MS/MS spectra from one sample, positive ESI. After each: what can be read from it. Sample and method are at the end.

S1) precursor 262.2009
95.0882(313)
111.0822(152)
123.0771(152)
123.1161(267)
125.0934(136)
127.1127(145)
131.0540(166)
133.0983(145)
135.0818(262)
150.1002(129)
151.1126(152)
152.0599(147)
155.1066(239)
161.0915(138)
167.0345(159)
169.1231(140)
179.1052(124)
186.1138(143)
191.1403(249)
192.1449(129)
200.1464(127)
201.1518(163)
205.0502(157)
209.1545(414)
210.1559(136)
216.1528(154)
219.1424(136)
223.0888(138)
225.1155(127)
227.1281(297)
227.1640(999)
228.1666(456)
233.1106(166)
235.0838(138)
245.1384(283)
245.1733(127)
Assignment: Tentative composition C13H28NO4+. Much of the strong signal is not assigned to this ion. RT = 3.3 min

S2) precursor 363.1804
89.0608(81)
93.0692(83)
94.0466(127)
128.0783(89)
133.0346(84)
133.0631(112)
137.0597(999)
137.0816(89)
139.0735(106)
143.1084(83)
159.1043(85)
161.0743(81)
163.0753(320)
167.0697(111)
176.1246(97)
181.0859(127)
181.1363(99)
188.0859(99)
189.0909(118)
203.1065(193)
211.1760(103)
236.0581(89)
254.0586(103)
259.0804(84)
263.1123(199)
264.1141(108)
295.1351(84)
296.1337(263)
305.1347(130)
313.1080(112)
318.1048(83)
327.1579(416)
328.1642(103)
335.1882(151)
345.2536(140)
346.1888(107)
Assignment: Tentatively Secoisolariciresinol, COc1cc(CC(CO)C(CO)Cc2ccc(O)c(OC)c2)ccc1O or a related isomer (C20H26O6, [M+H]+). RT = 3.3 min.
Peaks:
- 93.0692 = C7H9+
- 137.0597 = C8H9O2+
- 137.0816 = C5H13O4+
- 163.0753 = C10H11O2+
- 167.0697 = C9H11O3+
- 181.0859 = C10H13O3+
- 189.0909 = C12H13O2+
- 203.1065 = C13H15O2+
- 264.1141 = C18H16O2+•
- 327.1579 = C20H23O4+
Structure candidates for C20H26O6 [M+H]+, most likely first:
- Secoisolariciresinol, COc1cc(CC(CO)C(CO)Cc2ccc(O)c(OC)c2)ccc1O: 0.32
- Tetrahydrodehydrodiconiferyl alcohol, COc1cc(CC(CO)c2cc(CCCO)cc(OC)c2O)ccc1O: 0.18
- 2,3-bis(3,4-dimethoxyphenyl)butane-1,4-diol, COc1ccc(C(CO)C(CO)c2ccc(OC)c(OC)c2)cc1OC: 0.03
- none of these: 0.47

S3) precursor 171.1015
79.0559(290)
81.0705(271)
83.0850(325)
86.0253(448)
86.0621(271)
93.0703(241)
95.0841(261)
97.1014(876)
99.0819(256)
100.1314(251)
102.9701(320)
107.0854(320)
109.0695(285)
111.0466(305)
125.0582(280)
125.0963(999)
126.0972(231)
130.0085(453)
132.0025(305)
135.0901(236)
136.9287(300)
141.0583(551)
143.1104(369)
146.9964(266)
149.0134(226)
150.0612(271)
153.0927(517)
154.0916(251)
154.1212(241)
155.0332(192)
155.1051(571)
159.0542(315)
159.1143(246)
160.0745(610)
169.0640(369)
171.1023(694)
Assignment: The ion is C9H15O3+. Much of the strong signal is not assigned to this ion. RT = 3.3 min

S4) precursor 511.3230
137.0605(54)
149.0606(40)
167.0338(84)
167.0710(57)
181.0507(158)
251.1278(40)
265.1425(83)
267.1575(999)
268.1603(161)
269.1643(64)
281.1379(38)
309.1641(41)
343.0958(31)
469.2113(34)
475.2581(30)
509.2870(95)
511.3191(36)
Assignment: The ion is C26H48NaO8+. This scan alone may not settle the call. RT = 3.3 min.
Peaks:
- 137.0605 = C8H9O2+
- 167.0338 = C8H7O4+
- 167.0710 = C9H11O3+
- 181.0507 = C9H9O4+
- 251.1278 = C14H19O4+
- 511.3191 = precursor

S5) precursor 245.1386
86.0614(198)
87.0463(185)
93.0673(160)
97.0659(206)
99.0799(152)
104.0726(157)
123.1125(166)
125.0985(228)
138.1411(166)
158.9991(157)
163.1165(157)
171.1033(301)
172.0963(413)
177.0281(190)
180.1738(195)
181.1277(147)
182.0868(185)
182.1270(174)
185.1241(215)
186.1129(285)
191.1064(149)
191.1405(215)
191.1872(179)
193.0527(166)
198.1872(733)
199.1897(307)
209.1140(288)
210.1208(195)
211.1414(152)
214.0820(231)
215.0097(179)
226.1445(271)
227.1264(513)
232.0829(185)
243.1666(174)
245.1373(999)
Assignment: The ion is C12H21O5+. This scan alone may not settle the call. Much of the strong signal is not assigned to this ion. RT = 3.3 min

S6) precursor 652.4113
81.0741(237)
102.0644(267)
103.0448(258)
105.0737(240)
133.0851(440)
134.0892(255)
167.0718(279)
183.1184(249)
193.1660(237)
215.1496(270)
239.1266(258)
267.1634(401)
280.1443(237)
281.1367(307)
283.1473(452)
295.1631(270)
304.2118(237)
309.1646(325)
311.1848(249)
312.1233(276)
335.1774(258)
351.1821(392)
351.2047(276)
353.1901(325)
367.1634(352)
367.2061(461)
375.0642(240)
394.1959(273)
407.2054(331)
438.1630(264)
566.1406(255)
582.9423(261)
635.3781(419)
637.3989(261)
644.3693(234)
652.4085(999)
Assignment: The ion is C28H62NO15+. This scan alone may not settle the call. RT = 3.3 min

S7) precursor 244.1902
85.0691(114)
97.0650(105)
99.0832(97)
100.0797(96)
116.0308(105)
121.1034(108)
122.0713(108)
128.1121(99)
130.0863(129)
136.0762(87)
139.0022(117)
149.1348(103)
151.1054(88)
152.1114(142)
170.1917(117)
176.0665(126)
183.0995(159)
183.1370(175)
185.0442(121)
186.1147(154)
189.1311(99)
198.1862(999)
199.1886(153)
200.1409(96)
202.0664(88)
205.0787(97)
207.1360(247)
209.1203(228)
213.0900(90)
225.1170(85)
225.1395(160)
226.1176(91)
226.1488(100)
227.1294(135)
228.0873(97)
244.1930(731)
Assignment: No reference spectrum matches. Formula candidates: C13H26NO3+ 0.38. RT = 3.3 min

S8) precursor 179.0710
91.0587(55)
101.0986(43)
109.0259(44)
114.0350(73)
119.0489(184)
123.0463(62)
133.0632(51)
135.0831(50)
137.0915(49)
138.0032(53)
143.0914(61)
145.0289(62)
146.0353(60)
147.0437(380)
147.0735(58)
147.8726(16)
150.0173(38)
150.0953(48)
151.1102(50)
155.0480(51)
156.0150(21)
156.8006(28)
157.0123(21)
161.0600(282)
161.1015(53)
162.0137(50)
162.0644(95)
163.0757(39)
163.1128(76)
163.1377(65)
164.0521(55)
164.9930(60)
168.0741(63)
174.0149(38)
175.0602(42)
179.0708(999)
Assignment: C10H11O3+; most likely C10H10O3 as [M+H]+. No structure assigned. RT = 3.3 min

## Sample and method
Species: Homo sapiens
Acquired on: maXis
Study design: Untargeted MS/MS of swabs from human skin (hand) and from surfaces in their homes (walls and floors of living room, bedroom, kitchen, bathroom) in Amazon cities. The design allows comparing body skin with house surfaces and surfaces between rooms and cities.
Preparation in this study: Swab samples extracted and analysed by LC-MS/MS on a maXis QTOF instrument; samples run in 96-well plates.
Sample: material: skin of right hand
Data set: Amazon skin and environmental samples
MassIVE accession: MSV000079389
